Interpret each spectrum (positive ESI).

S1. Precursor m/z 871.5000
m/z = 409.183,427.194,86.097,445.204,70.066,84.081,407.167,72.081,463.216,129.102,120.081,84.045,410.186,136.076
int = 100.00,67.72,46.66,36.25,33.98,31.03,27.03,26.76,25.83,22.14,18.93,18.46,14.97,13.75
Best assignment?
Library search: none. No formula scored well. By mass alone: 86.097 C5H12N+, 84.081 C5H10N+, 70.066 C4H8N+. tR 296 s.

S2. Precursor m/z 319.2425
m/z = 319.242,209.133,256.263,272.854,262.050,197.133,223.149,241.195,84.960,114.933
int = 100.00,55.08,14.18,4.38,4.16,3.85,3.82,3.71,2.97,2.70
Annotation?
Ion formula probably C24H31+. This scan alone may not settle the call. Estimated probability 0.69. tR 299 s.

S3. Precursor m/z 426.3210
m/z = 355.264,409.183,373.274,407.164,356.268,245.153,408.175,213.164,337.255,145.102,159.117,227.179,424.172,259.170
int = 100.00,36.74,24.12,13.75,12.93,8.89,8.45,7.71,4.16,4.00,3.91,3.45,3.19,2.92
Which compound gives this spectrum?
Likely cholic acid, CC(CCC(=O)O)C1CCC2C3C(O)CC4CC(O)CCC4(C)C3CC(O)C12C or a close isomer (C24H40O5, [M+NH4]+). Class: Steroids and steroid derivatives. Estimated probability 0.85. tR 296 s.
Ranked candidates for C24H40O5 [M+NH4]+: cholic acid, CC(CCC(=O)O)C1CCC2C3C(O)CC4CC(O)CCC4(C)C3CC(O)C12C 0.38; 6a,12a-Dihydroxylithocholic acid, CC(CCC(=O)O)C1CCC2C3CC(O)C4CC(O)CCC4(C)C3CC(O)C12C 0.05; avicholic acid, CC(CCC(=O)O)C1C(O)CC2C3C(O)CC4CC(O)CCC4(C)C3CCC21C 0.04; something else 0.53

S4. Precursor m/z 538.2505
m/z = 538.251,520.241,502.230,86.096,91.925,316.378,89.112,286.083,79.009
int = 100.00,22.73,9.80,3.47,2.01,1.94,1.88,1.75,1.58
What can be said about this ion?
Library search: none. Ranked ion formulas (unconfirmed): C23H40NO13+ (score 0.83, explains 67%). The first would be C23H39NO13 as [M+H]+. Mass differences fit H2O to 520.241, 2 H2O to 502.230. By mass alone: 86.096 C5H12N+. tR 276 s.

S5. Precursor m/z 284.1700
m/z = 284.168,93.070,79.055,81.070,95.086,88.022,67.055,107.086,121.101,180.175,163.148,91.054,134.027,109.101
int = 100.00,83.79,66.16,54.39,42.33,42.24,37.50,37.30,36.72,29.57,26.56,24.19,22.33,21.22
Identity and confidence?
Ion formula probably C15H26NO2S+. Estimated probability 0.75. tR 301 s.

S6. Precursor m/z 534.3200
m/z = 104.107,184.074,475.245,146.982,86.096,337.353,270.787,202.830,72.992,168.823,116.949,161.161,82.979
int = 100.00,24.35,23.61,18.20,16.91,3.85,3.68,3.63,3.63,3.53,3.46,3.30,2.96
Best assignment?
A weak lead: LPC 16:0;O, C24H50NO8P, [M+Na]+. Estimated probability 0.95. tR 303 s.

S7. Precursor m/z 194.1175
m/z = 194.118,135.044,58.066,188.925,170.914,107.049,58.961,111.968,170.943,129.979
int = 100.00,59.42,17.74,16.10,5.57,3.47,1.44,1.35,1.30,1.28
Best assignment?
Tentatively (4-carboxyphenyl)methyl-trimethylazanium, C[N+](C)(C)Cc1ccc(C(=O)O)cc1 or a related isomer (C11H16NO2, [M]+). Class: Benzene and substituted derivatives. Estimated probability 0.51. tR 302 s.
Ranked candidates for C11H16NO2 [M]+: (4-carboxyphenyl)methyl-trimethylazanium, C[N+](C)(C)Cc1ccc(C(=O)O)cc1 0.39; (3-carboxyphenyl)methyl-trimethylazanium, C[N+](C)(C)Cc1cccc(C(=O)O)c1 0.03; something else 0.58

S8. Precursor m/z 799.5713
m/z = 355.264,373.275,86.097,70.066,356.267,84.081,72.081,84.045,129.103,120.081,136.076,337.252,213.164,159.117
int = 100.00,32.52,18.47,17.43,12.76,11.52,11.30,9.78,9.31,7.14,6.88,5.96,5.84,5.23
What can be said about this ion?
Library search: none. No formula scored well. By mass alone: 86.097 C5H12N+, 84.081 C5H10N+, 70.066 C4H8N+. tR 296 s.

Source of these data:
Species: Mus musculus
Acquired on: Q Exactive
Preparation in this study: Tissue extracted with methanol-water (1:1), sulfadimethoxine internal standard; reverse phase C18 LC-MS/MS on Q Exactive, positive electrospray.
Extract: methanol-water (1:1)
Material: duodenum
Method: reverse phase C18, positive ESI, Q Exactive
Data set: ABX 3D Mouse Plates 1-16
